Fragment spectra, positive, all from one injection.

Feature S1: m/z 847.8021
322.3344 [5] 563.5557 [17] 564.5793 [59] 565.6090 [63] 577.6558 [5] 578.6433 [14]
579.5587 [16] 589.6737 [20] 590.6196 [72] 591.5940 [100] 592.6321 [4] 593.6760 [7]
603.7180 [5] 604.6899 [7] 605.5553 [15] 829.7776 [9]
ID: Best ion formula, uncertain: C55H105O5+. What was isolated is the M+2 isotope of that ion. RT = 72.0 min

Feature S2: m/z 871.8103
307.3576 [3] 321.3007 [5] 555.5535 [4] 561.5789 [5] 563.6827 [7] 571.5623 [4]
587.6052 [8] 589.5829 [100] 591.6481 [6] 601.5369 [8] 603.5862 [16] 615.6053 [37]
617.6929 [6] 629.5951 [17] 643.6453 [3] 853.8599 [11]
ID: Best ion formula, uncertain: C57H107O5+. This scan alone may not settle the call. Much of the strong signal is not assigned to this ion. RT = 72.0 min

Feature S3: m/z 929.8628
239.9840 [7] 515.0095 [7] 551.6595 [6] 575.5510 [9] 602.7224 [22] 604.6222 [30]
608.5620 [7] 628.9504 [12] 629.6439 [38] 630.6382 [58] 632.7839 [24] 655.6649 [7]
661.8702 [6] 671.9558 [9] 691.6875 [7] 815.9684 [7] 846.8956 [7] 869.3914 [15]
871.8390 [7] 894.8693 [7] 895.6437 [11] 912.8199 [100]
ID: Best ion formula, uncertain: C59H113N2O5+. This ion alone may not settle the call. RT = 72.0 min

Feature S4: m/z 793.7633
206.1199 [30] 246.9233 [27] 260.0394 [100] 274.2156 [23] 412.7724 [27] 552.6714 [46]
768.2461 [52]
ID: Best ion formula, uncertain: C51H101O5+. This ion alone may not settle the call. RT = 72.0 min

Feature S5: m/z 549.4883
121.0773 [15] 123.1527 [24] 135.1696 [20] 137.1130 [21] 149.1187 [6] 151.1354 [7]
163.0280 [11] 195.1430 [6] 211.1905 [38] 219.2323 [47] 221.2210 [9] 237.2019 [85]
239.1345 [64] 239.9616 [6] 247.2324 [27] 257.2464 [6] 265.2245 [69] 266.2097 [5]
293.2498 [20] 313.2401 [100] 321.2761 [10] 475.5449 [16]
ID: Composition C35H65O4+; not identified further. This scan alone may not settle the call. RT = 72.1 min

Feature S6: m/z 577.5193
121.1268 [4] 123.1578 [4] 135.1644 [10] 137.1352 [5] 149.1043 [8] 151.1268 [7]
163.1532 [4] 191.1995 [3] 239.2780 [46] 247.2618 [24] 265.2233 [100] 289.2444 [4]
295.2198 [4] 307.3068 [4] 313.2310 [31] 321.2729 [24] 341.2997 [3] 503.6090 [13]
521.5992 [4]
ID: Composition C37H69O4+; not identified further. This scan alone may not settle the call. RT = 72.1 min

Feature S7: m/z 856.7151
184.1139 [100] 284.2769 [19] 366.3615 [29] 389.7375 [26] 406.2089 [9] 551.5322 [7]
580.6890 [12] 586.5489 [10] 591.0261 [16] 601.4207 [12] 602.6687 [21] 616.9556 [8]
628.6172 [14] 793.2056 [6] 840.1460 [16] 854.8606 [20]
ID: Best ion formula, uncertain: C50H99NO7P+. This scan alone may not settle the call. RT = 72.1 min

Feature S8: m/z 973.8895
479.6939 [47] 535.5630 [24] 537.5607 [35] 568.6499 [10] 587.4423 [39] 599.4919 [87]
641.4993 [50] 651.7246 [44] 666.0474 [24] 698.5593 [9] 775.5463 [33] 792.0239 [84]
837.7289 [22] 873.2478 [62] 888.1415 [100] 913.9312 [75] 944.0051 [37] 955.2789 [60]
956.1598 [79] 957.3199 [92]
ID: Best ion formula, uncertain: C61H117N2O6+. This ion alone may not settle the call. RT = 72.1 min

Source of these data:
Species: Homo sapiens
Mass spectrometer: LTQ Orbitrap Velos
Extract: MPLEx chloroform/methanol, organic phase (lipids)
Material: cultured lung cells, lipid extract
Time: 36 h
Treatment: mock infection
Strain: Calu-3
Method: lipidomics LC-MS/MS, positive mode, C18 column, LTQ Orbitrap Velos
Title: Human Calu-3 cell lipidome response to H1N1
Keywords: omics, lipidomics, H7N9
